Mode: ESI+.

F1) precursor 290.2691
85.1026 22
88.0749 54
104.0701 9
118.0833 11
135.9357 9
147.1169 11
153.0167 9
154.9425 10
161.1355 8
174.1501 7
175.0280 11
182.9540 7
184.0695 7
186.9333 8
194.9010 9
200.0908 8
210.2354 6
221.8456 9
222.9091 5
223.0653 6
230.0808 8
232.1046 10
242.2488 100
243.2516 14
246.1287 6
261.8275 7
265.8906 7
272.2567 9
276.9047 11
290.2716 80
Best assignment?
Candidate ion formulas, none certain: C16H36NO3+ (score 0.72, explains 35%). Under C16H36NO3+: assigned ions: 272.2567 C16H34NO2+, 242.2488 C15H32NO+, 147.1169 C11H15+, 104.0701 C4H10NO2+, 88.0749 C4H10NO+. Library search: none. Elutes at 4.5 min.

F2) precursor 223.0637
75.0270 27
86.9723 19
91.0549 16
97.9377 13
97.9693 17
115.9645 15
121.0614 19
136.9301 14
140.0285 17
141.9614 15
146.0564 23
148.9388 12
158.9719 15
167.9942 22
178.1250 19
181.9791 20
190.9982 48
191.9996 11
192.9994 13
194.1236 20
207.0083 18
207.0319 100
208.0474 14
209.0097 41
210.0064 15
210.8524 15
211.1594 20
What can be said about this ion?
Best ion formula, uncertain: C9H19S3+. This scan alone may not settle the call. Some main peaks are unassigned, so the spectrum may be mixed. Elutes at 4.5 min.

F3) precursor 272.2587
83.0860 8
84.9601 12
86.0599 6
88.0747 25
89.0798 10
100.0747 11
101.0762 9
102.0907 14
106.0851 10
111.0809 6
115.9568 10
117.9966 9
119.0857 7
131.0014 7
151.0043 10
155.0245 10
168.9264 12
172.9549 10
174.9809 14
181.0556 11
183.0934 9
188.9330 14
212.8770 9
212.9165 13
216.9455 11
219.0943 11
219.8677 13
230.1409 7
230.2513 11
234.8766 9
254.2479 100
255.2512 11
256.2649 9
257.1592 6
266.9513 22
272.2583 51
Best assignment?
Ion formula C16H34NO2+; adduct and structure open. Elutes at 4.6 min.

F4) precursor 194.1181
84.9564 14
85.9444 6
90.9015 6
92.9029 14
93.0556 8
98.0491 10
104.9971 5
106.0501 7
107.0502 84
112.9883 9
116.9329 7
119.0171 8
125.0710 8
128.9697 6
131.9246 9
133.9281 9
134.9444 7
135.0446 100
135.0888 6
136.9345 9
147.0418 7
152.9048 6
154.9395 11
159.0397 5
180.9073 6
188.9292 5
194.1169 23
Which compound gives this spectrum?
Ion formula C11H16NO2+; adduct and structure open. Elutes at 4.6 min.

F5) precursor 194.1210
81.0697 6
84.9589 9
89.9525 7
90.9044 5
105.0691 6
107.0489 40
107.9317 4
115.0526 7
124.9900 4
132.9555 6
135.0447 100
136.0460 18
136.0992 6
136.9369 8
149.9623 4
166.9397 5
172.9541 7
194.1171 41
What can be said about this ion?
Formula: undetermined. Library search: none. Elutes at 4.7 min.

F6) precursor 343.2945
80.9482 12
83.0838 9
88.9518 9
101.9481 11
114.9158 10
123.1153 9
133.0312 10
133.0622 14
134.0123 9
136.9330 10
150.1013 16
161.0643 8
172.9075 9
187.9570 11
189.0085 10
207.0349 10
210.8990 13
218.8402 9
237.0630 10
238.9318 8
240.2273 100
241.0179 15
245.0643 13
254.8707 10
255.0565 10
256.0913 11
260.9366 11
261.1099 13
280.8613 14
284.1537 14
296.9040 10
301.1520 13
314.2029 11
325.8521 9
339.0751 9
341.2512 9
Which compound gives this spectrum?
Best ion formula, uncertain: C19H39N2O3+. Some main peaks are unassigned, so the spectrum may be mixed. Elutes at 4.6 min.

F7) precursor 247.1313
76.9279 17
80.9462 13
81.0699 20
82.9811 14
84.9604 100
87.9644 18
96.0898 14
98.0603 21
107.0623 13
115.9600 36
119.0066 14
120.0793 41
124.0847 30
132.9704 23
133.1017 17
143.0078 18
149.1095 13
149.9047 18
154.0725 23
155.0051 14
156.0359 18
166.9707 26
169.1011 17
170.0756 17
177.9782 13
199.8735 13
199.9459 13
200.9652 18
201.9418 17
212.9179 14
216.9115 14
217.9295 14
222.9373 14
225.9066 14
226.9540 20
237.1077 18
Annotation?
Small ions: 169.1011 C13H13+, 133.1017 C10H13+, 98.0603 C5H8NO+, 81.0699 C6H9+. Formula: undetermined. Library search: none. Elutes at 4.8 min.

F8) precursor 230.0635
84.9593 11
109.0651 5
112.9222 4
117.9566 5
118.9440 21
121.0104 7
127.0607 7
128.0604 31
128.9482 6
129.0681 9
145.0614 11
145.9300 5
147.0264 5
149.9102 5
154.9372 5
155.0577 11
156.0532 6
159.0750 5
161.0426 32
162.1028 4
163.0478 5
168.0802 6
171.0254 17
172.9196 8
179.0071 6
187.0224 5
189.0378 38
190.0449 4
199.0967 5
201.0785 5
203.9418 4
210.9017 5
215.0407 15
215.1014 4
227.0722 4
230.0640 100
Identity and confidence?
Best ion formula, uncertain: C13H12NOS+. This scan alone may not settle the call. Elutes at 4.7 min.

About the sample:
Instrument: maXis
Run type: medium control
Extract: methanol
Time: 72 h anaerobic incubation
Method: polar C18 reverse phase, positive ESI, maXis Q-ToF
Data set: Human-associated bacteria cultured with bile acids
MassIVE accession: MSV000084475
